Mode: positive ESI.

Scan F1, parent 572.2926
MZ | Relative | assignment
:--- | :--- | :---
276.1436 | 999 | C12H22NO6+
258.1332 | 380 | C12H20NO5+
230.1384 | 378 | C11H20NO4+
85.0285 | 188 | C4H5O2+
132.1019 | 184 | C6H14NO2+
97.0285 | 175 | C5H5O2+
248.1490 | 164 | C11H22NO5+
210.1126 | 153 | C11H16NO3+
143.0702 | 152 | C7H11O3+
86.0965 | 136 | C5H12N+
113.0597 | 114 | C6H9O2+
212.1278 | 86 | C11H18NO3+
59.0497 | 66 | C3H7O+
240.1237 | 66 | C12H18NO4+
127.0390 | 65 | C6H7O3+
277.1479 | 55 | 
144.1021 | 55 | C7H14NO2+
101.0596 | 54 | C5H9O2+
Interpretation: Ion formula probably C24H46NO14+. tR 87 s.

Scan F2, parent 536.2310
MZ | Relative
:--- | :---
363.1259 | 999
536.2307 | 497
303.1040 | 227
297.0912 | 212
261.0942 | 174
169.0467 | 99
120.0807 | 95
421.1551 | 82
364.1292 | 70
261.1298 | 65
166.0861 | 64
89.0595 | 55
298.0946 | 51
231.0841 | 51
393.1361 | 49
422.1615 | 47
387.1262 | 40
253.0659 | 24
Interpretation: Small ions: 120.0807 C8H10N+, 89.0595 C4H9O2+. Formula: undetermined. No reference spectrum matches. tR 31 s.

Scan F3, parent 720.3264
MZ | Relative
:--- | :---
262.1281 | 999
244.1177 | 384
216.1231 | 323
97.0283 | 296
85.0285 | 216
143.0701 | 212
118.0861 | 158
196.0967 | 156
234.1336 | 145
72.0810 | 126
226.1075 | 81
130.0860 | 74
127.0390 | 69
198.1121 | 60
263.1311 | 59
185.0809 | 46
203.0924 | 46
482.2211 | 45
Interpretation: Small ions: 143.0701 C7H11O3+, 130.0860 C6H12NO2+, 127.0390 C6H7O3+, 118.0861 C5H12NO2+, 97.0283 C5H5O2+, 85.0285 C4H5O2+, 72.0810 C4H10N+. Ranked ion formulas (unconfirmed): C29H54NO19+ (97% of fragment height). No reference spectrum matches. tR 32 s.

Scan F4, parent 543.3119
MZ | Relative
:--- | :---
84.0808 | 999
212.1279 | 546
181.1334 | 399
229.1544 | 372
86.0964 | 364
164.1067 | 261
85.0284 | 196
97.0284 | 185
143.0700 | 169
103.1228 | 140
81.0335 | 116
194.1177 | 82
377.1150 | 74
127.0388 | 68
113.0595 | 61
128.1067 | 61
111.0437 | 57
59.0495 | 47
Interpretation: Ranked ion formulas (unconfirmed): C23H47N2O12+ (97% of fragment height). Assuming C23H47N2O12+: fragments: 229.1544 C11H21N2O3+, 212.1279 C11H18NO3+, 194.1177 C11H16NO2+, 181.1334 C10H17N2O+, 164.1067 C10H14NO+, 143.0700 C7H11O3+, 128.1067 C7H14NO+, 127.0388 C6H7O3+, 113.0595 C6H9O2+, 111.0437 C6H7O2+, 103.1228 C5H15N2+, 97.0284 C5H5O2+, 86.0964 C5H12N+, 85.0284 C4H5O2+, 84.0808 C5H10N+, 81.0335 C5H5O+, 59.0495 C3H7O+. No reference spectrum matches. tR 32 s.

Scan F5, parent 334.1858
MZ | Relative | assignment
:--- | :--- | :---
258.1331 | 999 | C12H20NO5+ (loss of C3H8O2)
334.1862 | 297 | C15H28NO7+ (precursor)
86.0964 | 283 | C5H12N+
212.1280 | 258 | C11H18NO3+
113.0596 | 245 | C6H9O2+
187.1438 | 207 | 
97.0284 | 181 | C5H5O2+
204.9331 | 152 | 
288.1798 | 138 | C14H26NO5+ (loss of CH2O2)
84.0809 | 135 | C5H10N+
143.0576 | 132 | 
132.1018 | 126 | C6H14NO2+
210.1121 | 125 | 
88.0392 | 85 | C3H6NO2+
251.1745 | 84 | 
72.0809 | 80 | C4H10N+
164.1070 | 77 | C10H14NO+
297.9970 | 75 | 
Interpretation: Ion formula probably C15H28NO7+. tR 29 s.

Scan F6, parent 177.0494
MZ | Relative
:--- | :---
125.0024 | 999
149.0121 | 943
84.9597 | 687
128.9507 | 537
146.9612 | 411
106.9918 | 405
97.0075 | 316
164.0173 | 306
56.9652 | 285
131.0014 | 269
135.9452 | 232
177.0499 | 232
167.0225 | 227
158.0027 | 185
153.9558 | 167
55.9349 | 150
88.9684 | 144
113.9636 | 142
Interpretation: Formula: undetermined. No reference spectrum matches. tR 96 s.

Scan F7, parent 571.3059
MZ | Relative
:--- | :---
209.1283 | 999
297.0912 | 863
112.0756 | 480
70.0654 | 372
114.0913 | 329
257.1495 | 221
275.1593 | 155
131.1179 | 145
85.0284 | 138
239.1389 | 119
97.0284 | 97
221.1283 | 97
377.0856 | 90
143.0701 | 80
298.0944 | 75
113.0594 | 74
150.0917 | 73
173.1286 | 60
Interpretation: Small ions: 173.1286 C8H17N2O2+, 150.0917 C9H12NO+, 143.0701 C7H11O3+, 131.1179 C6H15N2O+, 114.0913 C6H12NO+, 113.0594 C6H9O2+, 112.0756 C6H10NO+, 97.0284 C5H5O2+, 85.0284 C4H5O2+, 70.0654 C4H8N+. Possible markers: 70.0654 (proline immonium). Formula: undetermined. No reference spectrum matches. tR 31 s.

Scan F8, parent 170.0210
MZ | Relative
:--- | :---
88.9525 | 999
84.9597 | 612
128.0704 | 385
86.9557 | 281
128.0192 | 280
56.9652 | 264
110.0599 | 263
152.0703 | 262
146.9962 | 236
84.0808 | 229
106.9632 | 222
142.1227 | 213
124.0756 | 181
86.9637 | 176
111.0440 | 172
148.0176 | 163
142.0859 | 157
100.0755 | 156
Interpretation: Formula: undetermined. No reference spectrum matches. tR 105 s.

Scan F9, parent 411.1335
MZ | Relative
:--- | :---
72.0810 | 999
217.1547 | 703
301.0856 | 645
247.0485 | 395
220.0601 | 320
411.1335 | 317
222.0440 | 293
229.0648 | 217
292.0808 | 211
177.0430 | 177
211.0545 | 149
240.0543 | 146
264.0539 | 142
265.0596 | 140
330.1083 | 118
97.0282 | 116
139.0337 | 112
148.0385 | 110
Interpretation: Small ions: 97.0282 C5H5O2+, 72.0810 C4H10N+. Formula: undetermined. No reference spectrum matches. tR 30 s.

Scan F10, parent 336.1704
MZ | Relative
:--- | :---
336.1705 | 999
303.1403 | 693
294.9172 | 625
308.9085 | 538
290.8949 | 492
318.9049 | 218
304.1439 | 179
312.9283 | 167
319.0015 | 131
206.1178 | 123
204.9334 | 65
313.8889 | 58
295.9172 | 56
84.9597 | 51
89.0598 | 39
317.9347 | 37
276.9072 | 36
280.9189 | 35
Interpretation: Small ions: 89.0598 C4H9O2+. Formula: undetermined. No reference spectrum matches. tR 96 s.

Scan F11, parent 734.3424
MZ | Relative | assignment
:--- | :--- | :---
276.1439 | 999 | C12H22NO6+
258.1346 | 340 | 
230.1384 | 274 | C11H20NO4+
85.0283 | 250 | C4H5O2+
210.1120 | 199 | C11H16NO3+
248.1490 | 116 | C11H22NO5+
132.1019 | 114 | C6H14NO2+
97.0285 | 91 | C5H5O2+
86.0963 | 80 | C5H12N+
111.0439 | 74 | C6H7O2+
143.0700 | 72 | C7H11O3+
240.1220 | 62 | C12H18NO4+
127.0390 | 59 | C6H7O3+
185.0799 | 52 | C9H13O4+
221.7634 | 48 | 
151.1694 | 47 | 
105.8805 | 44 | 
Interpretation: Ion formula probably C30H56NO19+. tR 112 s.

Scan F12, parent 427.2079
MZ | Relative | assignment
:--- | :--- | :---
343.1649 | 999 | C19H23N2O4+ (loss of CH8O4)
120.0805 | 568 | C8H10N+
391.1863 | 254 | C20H27N2O6+ (loss of 2 H2O)
198.0913 | 213 | C13H12NO+
297.1577 | 197 | C15H23NO5+•
196.0970 | 121 | C10H14NO3+
373.1781 | 93 | 
265.1544 | 93 | C14H21N2O3+
171.0808 | 86 | C12H11O+
114.0549 | 78 | C5H8NO2+
349.1836 | 75 | 
232.9279 | 75 | 
342.0170 | 66 | 
264.1201 | 65 | 
344.1679 | 60 | 
401.3681 | 60 | 
344.7530 | 58 | 
91.0540 | 56 | C7H7+
Interpretation: C20H31N2O8+; most likely C20H30N2O8 as [M+H]+. No structure assigned. Class: Carboxylic acids and derivatives. tR 94 s.
Possible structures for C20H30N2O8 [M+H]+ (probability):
- CC(C)C(NC(=O)C(Cc1ccccc1)NCC(=O)C(O)C(O)C(O)CO)C(=O)O (in silico) (19%)
- something else (81%)

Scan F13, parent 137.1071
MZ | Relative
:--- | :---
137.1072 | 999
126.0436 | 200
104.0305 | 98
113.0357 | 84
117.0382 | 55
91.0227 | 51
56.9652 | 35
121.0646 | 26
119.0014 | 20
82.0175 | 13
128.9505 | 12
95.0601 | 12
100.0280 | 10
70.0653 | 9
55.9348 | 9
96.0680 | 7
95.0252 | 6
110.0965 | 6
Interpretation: Ion formula probably C8H13N2+. tR 29 s.

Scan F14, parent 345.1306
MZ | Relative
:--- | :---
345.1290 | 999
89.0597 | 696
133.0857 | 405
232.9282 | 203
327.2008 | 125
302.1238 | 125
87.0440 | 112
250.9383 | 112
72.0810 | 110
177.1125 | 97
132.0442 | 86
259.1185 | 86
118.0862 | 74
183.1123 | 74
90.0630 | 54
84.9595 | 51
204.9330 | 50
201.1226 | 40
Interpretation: Mass differences fit HNCO to 302.1238. Small ions: 118.0862 C5H12NO2+, 89.0597 C4H9O2+, 87.0440 C4H7O2+, 72.0810 C4H10N+. Possible markers: 89.0597 (polyethylene glycol unit). Formula: undetermined. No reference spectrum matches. tR 57 s.

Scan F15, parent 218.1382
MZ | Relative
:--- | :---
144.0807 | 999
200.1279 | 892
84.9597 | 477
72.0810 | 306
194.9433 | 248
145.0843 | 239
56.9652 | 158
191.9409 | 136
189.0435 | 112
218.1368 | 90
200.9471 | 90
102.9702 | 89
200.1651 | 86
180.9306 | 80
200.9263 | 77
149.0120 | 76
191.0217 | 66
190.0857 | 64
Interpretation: Ion formula probably C10H20NO4+. This scan alone may not settle the call. tR 98 s.

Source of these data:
Source: Homo sapiens
Acquired on: Q Exactive
Study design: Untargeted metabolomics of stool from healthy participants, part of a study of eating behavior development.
Sample: extract: ethanol-water (9:1); material: stool; method: C18 RP-UHPLC, Q Exactive, positive mode; clinical group: healthy
Data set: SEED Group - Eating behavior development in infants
